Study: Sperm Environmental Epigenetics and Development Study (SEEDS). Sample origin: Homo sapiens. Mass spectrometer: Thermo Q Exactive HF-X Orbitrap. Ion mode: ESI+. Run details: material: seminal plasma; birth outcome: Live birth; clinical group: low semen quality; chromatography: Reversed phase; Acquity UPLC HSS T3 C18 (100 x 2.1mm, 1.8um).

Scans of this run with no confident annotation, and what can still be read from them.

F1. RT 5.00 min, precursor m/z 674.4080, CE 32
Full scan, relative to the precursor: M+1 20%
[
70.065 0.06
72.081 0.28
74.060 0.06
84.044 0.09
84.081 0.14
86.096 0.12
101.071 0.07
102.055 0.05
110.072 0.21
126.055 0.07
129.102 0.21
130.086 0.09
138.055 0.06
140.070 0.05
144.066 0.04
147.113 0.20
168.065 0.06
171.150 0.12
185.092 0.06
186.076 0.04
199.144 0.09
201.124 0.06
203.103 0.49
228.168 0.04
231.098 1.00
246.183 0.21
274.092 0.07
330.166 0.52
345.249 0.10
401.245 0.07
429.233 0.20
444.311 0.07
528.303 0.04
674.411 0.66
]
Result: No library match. No confident formula. Fragments with one fitting formula: 171.150 C9H19N2O+, 147.113 C6H15N2O2+, 129.102 C6H13N2O+, 126.055 C6H8NO2+, 110.072 C5H8N3+, 101.071 C4H9N2O+, 86.096 C5H12N+, 84.081 C5H10N+, 84.044 C4H6NO+, 74.060 C3H8NO+, 72.081 C4H10N+, 70.065 C4H8N+.

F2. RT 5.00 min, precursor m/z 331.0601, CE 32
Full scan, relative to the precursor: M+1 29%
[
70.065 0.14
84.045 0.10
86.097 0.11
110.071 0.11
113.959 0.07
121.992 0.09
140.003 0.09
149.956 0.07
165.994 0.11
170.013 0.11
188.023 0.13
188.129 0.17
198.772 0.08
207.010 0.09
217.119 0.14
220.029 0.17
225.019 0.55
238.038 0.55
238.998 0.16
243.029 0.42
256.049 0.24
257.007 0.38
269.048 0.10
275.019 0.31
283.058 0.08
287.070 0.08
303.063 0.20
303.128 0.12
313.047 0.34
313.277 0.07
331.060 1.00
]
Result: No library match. No confident formula. Neutral losses: CO2 to 287.070. Fragments with one fitting formula: 86.097 C5H12N+, 84.045 C4H6NO+, 70.065 C4H8N+.

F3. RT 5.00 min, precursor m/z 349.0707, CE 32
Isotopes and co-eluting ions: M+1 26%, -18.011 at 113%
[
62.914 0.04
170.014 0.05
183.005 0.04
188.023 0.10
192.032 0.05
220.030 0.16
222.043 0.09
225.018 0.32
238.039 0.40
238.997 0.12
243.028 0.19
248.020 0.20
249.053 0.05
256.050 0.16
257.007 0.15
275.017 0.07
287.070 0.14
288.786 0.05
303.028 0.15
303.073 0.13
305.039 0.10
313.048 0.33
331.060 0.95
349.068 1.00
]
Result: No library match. No confident formula. Neutral losses: H2O to 331.060, C2H6O to 303.028.

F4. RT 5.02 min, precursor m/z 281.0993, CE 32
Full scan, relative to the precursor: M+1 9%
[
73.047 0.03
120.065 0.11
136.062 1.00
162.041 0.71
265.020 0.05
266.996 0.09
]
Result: Tentatively 3-hydroxy-2-(7H-purin-6-ylcarbamoylamino)butanoic acid, CC(O)C(NC(=O)Nc1ncnc2nc[nH]c12)C(=O)O (C10H12N6O4, [M+H]+). Confidence 0.66.
Peak formulas, by exact mass: 120.065 C4H10NO3+ (loss of C6H3N5O); 136.062 C5H6N5+ (loss of C5H7NO4); 162.041 C6H4N5O+ (loss of C4H9NO3)
Candidates for C10H12N6O4 [M+H]+, with the chance of each: 3-hydroxy-2-(7H-purin-6-ylcarbamoylamino)butanoic acid, CC(O)C(NC(=O)Nc1ncnc2nc[nH]c12)C(=O)O (66%); not listed (34%)

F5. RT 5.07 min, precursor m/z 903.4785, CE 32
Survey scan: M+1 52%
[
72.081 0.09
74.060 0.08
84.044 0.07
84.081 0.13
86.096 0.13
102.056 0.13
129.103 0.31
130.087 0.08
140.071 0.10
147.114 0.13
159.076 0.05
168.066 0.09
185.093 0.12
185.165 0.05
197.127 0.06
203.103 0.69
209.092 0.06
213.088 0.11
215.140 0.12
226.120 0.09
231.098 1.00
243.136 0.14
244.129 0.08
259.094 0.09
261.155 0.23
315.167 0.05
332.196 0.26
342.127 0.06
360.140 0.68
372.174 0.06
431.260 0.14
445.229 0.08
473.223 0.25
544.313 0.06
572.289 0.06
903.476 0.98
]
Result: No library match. No confident formula. Fragments with one fitting formula: 168.066 C8H10NO3+, 159.076 C6H11N2O3+, 147.114 C6H15N2O2+, 140.071 C7H10NO2+, 130.087 C6H12NO2+, 129.103 C6H13N2O+, 102.056 C4H8NO2+, 86.096 C5H12N+, 84.081 C5H10N+, 84.044 C4H6NO+, 74.060 C3H8NO+, 72.081 C4H10N+.

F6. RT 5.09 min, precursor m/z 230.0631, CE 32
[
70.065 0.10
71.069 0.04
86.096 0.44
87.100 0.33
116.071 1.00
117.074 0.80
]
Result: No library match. No confident formula. Fragments with one fitting formula: 116.071 C5H10NO2+, 70.065 C4H8N+. The spectrum may be mixed.

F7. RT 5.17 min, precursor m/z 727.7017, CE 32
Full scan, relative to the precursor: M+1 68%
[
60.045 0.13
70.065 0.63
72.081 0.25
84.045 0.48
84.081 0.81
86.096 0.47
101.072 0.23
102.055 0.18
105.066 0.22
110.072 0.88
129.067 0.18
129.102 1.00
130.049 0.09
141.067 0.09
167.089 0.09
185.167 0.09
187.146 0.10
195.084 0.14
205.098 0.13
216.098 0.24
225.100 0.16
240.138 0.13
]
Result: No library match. No confident formula. Fragments with one fitting formula: 129.102 C6H13N2O+, 110.072 C5H8N3+, 105.066 C3H9N2O2+, 102.055 C4H8NO2+, 86.096 C5H12N+, 84.081 C5H10N+, 84.045 C4H6NO+, 72.081 C4H10N+, 70.065 C4H8N+, 60.045 C2H6NO+.

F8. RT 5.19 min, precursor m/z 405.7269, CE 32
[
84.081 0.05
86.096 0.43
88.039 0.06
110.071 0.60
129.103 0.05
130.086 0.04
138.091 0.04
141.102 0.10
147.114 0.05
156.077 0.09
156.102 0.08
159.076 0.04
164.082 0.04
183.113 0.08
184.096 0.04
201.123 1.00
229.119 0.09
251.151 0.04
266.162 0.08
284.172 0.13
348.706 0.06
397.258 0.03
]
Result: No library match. No confident formula. Fragments with one fitting formula: 156.102 C8H14NO2+, 156.077 C6H10N3O2+, 141.102 C7H13N2O+, 110.071 C5H8N3+, 88.039 C3H6NO2+, 86.096 C5H12N+. The spectrum may be mixed.

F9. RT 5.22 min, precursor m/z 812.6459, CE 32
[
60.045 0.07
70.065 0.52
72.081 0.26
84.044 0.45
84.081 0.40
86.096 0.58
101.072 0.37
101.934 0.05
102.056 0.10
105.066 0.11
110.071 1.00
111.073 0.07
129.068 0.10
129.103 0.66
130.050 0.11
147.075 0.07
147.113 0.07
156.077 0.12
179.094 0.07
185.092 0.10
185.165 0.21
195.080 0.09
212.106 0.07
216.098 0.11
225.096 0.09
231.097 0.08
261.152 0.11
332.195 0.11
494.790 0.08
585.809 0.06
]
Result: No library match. No confident formula. Fragments with one fitting formula: 156.077 C6H10N3O2+, 147.113 C6H15N2O2+, 130.050 C5H8NO3+, 129.103 C6H13N2O+, 110.071 C5H8N3+, 105.066 C3H9N2O2+, 102.056 C4H8NO2+, 101.072 C4H9N2O+, 86.096 C5H12N+, 84.081 C5H10N+, 84.044 C4H6NO+, 72.081 C4H10N+, 70.065 C4H8N+, 60.045 C2H6NO+. The spectrum may be mixed.

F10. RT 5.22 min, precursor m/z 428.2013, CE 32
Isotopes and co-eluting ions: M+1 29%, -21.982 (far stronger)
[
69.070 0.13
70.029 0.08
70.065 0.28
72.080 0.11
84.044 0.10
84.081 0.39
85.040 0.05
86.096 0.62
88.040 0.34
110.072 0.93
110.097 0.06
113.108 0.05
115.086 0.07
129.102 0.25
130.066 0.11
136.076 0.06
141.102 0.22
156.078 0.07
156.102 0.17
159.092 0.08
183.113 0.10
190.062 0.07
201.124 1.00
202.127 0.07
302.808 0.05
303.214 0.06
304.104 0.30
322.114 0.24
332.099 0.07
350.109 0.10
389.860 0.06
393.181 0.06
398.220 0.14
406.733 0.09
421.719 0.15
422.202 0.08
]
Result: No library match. No confident formula. Fragments with one fitting formula: 159.092 C10H11N2+, 156.102 C8H14NO2+, 141.102 C7H13N2O+, 136.076 C8H10NO+, 130.066 C9H8N+, 115.086 C5H11N2O+, 113.108 C6H13N2+, 110.097 C7H12N+, 110.072 C5H8N3+, 88.040 C3H6NO2+, 86.096 C5H12N+, 85.040 C3H5N2O+, 84.081 C5H10N+, 84.044 C4H6NO+, 72.080 C4H10N+, 70.065 C4H8N+, 70.029 C3H4NO+, 69.070 C5H9+.

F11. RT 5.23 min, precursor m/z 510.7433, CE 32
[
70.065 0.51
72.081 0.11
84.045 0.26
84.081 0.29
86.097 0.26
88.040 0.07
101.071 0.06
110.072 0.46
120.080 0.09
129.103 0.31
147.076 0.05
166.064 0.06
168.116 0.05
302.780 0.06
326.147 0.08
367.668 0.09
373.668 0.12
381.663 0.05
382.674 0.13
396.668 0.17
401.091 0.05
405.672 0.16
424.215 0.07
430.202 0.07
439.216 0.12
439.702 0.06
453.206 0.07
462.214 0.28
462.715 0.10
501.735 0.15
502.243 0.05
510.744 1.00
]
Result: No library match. No confident formula. Fragments with one fitting formula: 110.072 C5H8N3+, 101.071 C4H9N2O+, 88.040 C3H6NO2+, 86.097 C5H12N+, 84.081 C5H10N+, 84.045 C4H6NO+, 72.081 C4H10N+, 70.065 C4H8N+. The spectrum may be mixed.

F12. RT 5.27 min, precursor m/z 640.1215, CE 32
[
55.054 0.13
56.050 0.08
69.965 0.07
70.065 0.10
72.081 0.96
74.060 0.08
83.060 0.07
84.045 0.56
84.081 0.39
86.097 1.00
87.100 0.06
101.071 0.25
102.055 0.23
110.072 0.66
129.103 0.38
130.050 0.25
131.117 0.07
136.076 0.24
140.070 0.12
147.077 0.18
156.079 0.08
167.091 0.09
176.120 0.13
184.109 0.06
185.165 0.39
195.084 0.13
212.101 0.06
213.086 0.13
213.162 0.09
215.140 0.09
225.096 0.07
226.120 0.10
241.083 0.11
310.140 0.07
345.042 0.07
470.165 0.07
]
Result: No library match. No confident formula. Fragments with one fitting formula: 147.077 C5H11N2O3+, 136.076 C8H10NO+, 130.050 C5H8NO3+, 110.072 C5H8N3+, 102.055 C4H8NO2+, 101.071 C4H9N2O+, 86.097 C5H12N+, 84.081 C5H10N+, 84.045 C4H6NO+, 74.060 C3H8NO+, 72.081 C4H10N+, 70.065 C4H8N+, 56.050 C3H6N+, 55.054 C4H7+. The spectrum may be mixed.

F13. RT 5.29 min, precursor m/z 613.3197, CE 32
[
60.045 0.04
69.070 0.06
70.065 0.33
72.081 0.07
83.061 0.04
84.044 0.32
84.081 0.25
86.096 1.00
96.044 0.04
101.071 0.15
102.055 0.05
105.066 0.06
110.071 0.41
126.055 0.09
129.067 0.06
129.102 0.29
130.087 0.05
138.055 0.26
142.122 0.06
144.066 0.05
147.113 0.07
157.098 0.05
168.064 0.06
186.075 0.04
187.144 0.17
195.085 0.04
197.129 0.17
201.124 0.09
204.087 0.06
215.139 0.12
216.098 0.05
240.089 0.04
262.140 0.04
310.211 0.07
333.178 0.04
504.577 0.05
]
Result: Reads as multiply charged ion. Another ion of the same compound would help confirm this. Confidence 0.90. The spectrum may be mixed.

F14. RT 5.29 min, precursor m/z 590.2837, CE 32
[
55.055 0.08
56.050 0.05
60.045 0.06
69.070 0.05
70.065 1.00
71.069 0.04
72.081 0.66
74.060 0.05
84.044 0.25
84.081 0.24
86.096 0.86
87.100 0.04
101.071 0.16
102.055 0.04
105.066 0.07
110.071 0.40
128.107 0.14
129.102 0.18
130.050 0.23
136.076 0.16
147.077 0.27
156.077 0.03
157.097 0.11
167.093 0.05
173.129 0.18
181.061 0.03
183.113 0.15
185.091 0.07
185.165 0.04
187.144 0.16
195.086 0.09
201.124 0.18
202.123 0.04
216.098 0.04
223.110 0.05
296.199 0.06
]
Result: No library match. No confident formula. Fragments with one fitting formula: 173.129 C8H17N2O2+, 157.097 C7H13N2O2+, 147.077 C5H11N2O3+, 136.076 C8H10NO+, 130.050 C5H8NO3+, 129.102 C6H13N2O+, 128.107 C7H14NO+, 110.071 C5H8N3+, 105.066 C3H9N2O2+, 101.071 C4H9N2O+, 86.096 C5H12N+, 84.081 C5H10N+, 84.044 C4H6NO+, 74.060 C3H8NO+, 72.081 C4H10N+, 70.065 C4H8N+, 69.070 C5H9+, 60.045 C2H6NO+, 56.050 C3H6N+, 55.055 C4H7+.

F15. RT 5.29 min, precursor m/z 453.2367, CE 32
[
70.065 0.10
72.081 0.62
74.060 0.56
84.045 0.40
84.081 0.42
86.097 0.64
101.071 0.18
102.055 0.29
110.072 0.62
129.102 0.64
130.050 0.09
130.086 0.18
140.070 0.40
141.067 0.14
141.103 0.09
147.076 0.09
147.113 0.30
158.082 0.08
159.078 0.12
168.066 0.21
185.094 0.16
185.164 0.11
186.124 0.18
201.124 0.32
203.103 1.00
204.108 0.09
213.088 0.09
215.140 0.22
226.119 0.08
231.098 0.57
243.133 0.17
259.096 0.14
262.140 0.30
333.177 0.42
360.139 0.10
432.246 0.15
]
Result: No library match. No confident formula. Fragments with one fitting formula: 168.066 C8H10NO3+, 147.113 C6H15N2O2+, 147.076 C5H11N2O3+, 141.103 C7H13N2O+, 141.067 C6H9N2O2+, 140.070 C7H10NO2+, 130.086 C6H12NO2+, 130.050 C5H8NO3+, 129.102 C6H13N2O+, 110.072 C5H8N3+, 102.055 C4H8NO2+, 101.071 C4H9N2O+, 86.097 C5H12N+, 84.081 C5H10N+, 84.045 C4H6NO+, 74.060 C3H8NO+, 72.081 C4H10N+, 70.065 C4H8N+. The spectrum may be mixed.

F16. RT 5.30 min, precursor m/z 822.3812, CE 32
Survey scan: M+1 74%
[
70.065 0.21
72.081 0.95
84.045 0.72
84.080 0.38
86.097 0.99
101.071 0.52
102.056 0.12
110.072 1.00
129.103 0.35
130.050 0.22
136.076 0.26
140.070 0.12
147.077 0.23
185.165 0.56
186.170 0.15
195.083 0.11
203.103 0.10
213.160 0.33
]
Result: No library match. No confident formula. Fragments with one fitting formula: 147.077 C5H11N2O3+, 136.076 C8H10NO+, 130.050 C5H8NO3+, 110.072 C5H8N3+, 101.071 C4H9N2O+, 86.097 C5H12N+, 84.080 C5H10N+, 84.045 C4H6NO+, 72.081 C4H10N+, 70.065 C4H8N+.
